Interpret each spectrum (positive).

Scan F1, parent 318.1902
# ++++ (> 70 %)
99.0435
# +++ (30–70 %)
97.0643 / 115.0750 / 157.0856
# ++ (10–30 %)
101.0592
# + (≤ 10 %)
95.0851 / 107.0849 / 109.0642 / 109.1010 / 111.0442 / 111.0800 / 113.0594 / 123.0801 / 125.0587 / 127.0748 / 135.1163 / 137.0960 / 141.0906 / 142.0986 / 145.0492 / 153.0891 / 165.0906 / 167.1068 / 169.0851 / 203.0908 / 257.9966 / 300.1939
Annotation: Likely formula C15H24O6 ([M+NH4]+, ion C15H28NO6+). (p = 0.88). Eluted at 523 s.
Ranked candidates for C15H24O6 [M+NH4]+: CC=COC1C(C2COC(C)(C)O2)OC2OC(C)(C)OC21 (0.11); something else (0.89)
Annotated peaks: 169.0851: C9H13O3+ (loss of C6H15NO3); 157.0856: C8H13O3+ (loss of C7H15NO3); 145.0492: C6H9O4+ (loss of C9H19NO2); 141.0906: C8H13O2+ (loss of C7H15NO4); 137.0960: C9H13O+ (loss of C6H15NO5); 125.0587: C7H9O2+ (loss of C8H19NO4); 123.0801: C8H11O+ (loss of C7H17NO5); 115.0750: C6H11O2+; 113.0594: C6H9O2+; 111.0800: C7H11O+; 111.0442: C6H7O2+; 109.1010: C8H13+; 109.0642: C7H9O+; 101.0592: C5H9O2+; 99.0435: C5H7O2+; 97.0643: C6H9O+; 95.0851: C7H11+

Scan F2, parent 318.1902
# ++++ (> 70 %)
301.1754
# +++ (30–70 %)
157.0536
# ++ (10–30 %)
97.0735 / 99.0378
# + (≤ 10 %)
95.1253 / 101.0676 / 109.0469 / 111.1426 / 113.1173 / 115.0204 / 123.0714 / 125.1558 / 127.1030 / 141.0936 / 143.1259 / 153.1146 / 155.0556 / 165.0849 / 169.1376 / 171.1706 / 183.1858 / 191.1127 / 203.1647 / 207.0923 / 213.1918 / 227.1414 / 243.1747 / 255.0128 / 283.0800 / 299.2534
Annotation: The ion is C15H28NO6+. This scan alone may not settle the call. Some main peaks are unassigned, so the spectrum may be mixed. Eluted at 524 s.

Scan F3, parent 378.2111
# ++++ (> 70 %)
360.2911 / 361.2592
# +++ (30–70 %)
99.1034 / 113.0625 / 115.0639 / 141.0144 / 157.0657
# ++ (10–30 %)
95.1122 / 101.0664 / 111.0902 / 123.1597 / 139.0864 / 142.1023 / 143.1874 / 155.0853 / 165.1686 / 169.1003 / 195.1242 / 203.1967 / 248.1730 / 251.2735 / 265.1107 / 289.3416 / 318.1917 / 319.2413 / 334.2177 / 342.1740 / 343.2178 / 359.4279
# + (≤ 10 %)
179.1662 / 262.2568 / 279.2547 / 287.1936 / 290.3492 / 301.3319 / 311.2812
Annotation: Mass differences fit C2H4O2 to 318.1917. Small ions: 169.1003 C13H13+, 155.0853 C12H11+, 139.0864 C7H11N2O+. Formula: undetermined. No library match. Eluted at 527 s.

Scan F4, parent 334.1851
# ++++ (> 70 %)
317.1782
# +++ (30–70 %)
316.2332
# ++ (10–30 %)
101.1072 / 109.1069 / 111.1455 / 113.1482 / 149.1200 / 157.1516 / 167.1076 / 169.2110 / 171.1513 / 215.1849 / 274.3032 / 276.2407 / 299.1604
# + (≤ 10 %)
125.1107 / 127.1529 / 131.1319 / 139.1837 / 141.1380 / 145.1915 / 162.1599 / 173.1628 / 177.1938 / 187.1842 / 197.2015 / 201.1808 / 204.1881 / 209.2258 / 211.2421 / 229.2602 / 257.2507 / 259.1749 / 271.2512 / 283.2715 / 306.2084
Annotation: The ion is C15H28NO7+. This scan alone may not settle the call. Some main peaks are unassigned, so the spectrum may be mixed. Eluted at 530 s.

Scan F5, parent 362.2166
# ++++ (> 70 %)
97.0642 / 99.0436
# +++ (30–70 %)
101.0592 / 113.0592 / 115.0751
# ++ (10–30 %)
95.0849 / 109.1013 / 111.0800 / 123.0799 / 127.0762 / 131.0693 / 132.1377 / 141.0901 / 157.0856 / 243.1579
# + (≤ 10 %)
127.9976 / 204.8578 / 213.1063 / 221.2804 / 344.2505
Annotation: Likely formula C17H28O7 ([M+NH4]+, ion C17H32NO7+). (p = 0.80). Eluted at 536 s.
Annotated peaks: 243.1579: C13H23O4+ (loss of C4H9NO3); 157.0856: C8H13O3+; 141.0901: C8H13O2+; 131.0693: C6H11O3+; 123.0799: C8H11O+; 115.0751: C6H11O2+; 113.0592: C6H9O2+; 111.0800: C7H11O+; 109.1013: C8H13+; 101.0592: C5H9O2+; 99.0436: C5H7O2+; 97.0642: C6H9O+; 95.0849: C7H11+

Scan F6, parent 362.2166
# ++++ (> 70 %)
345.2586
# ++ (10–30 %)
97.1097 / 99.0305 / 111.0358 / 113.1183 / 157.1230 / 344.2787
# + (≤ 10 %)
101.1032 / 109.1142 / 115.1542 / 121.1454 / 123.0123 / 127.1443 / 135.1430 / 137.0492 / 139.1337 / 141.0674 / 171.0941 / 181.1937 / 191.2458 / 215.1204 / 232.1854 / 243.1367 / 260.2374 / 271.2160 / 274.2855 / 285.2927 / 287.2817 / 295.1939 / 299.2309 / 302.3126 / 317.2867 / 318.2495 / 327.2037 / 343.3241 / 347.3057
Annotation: The ion is C17H32NO7+. This scan alone may not settle the call. Eluted at 537 s.

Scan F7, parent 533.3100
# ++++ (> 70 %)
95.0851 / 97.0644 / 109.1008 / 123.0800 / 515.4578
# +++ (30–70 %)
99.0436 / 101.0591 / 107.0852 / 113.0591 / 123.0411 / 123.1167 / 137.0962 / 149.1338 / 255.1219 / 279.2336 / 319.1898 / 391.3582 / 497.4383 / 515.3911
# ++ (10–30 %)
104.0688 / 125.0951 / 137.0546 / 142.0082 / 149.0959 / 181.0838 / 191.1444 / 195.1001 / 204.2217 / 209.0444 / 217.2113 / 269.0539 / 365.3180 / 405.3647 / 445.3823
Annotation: Tentative composition C30H45O8+. This scan alone may not settle the call. (p = 0.77). Eluted at 543 s.
Annotated peaks: 365.3180: C27H41+ (loss of C3H4O8); 319.1898: C19H27O4+; 255.1219: C13H19O5+; 209.0444: C10H9O5+; 149.0959: C10H13O+; 137.0962: C9H13O+; 125.0951: C8H13O+; 123.1167: C9H15+; 123.0800: C8H11O+; 113.0591: C6H9O2+; 109.1008: C8H13+; 107.0852: C8H11+; 101.0591: C5H9O2+; 99.0436: C5H7O2+; 97.0644: C6H9O+; 95.0851: C7H11+

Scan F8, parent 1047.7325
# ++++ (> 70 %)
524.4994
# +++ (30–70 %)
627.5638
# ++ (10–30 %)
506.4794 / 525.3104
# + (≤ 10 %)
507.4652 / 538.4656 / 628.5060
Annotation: The ion is C52H109N2O14P2+. This scan alone may not settle the call. Some main peaks are unassigned, so the spectrum may be mixed. Eluted at 548 s.

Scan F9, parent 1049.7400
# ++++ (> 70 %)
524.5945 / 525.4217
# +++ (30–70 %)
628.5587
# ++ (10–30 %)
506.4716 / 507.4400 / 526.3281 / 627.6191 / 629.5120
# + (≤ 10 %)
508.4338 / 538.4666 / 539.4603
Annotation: Tentative composition C52H109N2O14P2+. The selected precursor is its M+2 isotope peak. Eluted at 550 s.

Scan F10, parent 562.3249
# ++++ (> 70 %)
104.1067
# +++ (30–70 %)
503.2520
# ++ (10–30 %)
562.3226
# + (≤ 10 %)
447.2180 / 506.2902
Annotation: Tentatively the lipid LPC 18:0 (C26H54NO7P, [M+K]+). (p = 0.69). Eluted at 553 s.
Annotated peaks: 562.3226: C26H54KNO7P+ precursor; 503.2520: C23H45KO7P+ (loss of C3H9N); 104.1067: C5H14NO+

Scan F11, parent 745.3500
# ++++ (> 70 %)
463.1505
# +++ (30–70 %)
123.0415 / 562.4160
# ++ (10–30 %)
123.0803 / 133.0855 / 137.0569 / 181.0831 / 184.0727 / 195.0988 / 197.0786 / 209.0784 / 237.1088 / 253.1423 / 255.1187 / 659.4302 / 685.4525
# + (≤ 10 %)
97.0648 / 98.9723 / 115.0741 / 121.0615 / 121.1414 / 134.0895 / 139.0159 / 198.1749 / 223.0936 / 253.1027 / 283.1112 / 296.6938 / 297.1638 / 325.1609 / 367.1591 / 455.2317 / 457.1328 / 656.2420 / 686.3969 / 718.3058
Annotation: Small ions: 133.0855 C6H13O3+, 123.0803 C8H11O+, 97.0648 C6H9O+. Formula: undetermined. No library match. Eluted at 568 s.

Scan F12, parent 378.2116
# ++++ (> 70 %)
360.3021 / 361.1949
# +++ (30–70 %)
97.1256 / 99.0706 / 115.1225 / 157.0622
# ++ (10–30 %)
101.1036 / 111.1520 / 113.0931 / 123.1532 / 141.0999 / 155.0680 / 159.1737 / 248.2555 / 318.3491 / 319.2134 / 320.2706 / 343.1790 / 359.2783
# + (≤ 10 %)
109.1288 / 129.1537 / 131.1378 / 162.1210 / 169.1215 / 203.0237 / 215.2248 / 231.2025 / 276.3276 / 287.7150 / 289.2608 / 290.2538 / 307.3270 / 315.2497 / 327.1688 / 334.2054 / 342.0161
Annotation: Small ions: 159.1737 C10H23O+, 115.1225 C6H15N2+. Formula: undetermined. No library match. Eluted at 572 s.

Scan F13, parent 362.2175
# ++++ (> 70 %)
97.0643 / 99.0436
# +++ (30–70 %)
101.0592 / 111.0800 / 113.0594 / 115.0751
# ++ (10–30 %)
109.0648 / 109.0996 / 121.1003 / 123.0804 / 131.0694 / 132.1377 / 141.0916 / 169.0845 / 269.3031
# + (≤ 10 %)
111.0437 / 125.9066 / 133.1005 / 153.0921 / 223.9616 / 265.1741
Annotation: Likely formula C17H28O7 ([M+NH4]+, ion C17H32NO7+). (p = 0.78). Eluted at 574 s.
Annotated peaks: 141.0916: C8H13O2+; 133.1005: C10H13+; 131.0694: C6H11O3+; 123.0804: C8H11O+; 121.1003: C9H13+; 115.0751: C6H11O2+; 113.0594: C6H9O2+; 111.0800: C7H11O+; 111.0437: C6H7O2+; 109.0648: C7H9O+; 101.0592: C5H9O2+; 99.0436: C5H7O2+; 97.0643: C6H9O+

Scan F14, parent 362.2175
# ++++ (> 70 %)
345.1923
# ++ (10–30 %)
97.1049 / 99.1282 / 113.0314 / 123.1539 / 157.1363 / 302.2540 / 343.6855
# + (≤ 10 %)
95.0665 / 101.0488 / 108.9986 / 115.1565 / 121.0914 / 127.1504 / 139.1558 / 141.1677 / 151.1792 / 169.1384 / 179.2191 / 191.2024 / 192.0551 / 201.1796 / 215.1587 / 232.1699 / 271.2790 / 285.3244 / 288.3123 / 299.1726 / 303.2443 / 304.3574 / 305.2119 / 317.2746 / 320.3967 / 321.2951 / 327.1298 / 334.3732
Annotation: Tentative composition C18H28N5O3+. Eluted at 575 s.

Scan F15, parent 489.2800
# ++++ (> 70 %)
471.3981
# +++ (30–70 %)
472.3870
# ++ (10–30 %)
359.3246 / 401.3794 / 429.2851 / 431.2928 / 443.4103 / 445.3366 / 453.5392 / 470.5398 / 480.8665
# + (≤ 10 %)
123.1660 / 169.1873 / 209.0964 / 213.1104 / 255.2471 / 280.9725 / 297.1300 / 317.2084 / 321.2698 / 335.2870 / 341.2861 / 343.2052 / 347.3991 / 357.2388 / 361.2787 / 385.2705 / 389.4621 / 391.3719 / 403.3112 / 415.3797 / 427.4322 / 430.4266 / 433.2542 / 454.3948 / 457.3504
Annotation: Tentative composition C26H42NaO7+. This scan alone may not settle the call. Eluted at 576 s.

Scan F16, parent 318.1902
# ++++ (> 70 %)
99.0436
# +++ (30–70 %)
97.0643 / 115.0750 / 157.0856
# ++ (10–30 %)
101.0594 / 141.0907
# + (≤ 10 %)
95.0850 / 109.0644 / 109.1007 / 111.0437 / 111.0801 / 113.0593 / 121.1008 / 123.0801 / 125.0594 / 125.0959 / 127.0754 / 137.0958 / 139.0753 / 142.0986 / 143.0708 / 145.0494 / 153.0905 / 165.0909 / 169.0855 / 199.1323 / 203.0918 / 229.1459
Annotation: Likely formula C15H24O6 ([M+NH4]+, ion C15H28NO6+). (p = 0.87). Eluted at 576 s.
Ranked candidates for C15H24O6 [M+NH4]+: CC=COC1C(C2COC(C)(C)O2)OC2OC(C)(C)OC21 (0.11); something else (0.89)
Annotated peaks: 157.0856: C8H13O3+ (loss of C7H15NO3); 141.0907: C8H13O2+ (loss of C7H15NO4); 123.0801: C8H11O+ (loss of C7H17NO5); 115.0750: C6H11O2+; 113.0593: C6H9O2+; 111.0437: C6H7O2+; 109.1007: C8H13+; 109.0644: C7H9O+; 101.0594: C5H9O2+; 99.0436: C5H7O2+; 97.0643: C6H9O+; 95.0850: C7H11+

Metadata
Organism or sample type: Homo sapiens
Mass spectrometer: LTQ Velos ETD
Study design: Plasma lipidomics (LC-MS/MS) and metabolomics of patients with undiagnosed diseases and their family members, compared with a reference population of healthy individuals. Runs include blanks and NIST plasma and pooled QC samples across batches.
Material: blood plasma
Method: LC-MS/MS lipidomics, positive mode
Title: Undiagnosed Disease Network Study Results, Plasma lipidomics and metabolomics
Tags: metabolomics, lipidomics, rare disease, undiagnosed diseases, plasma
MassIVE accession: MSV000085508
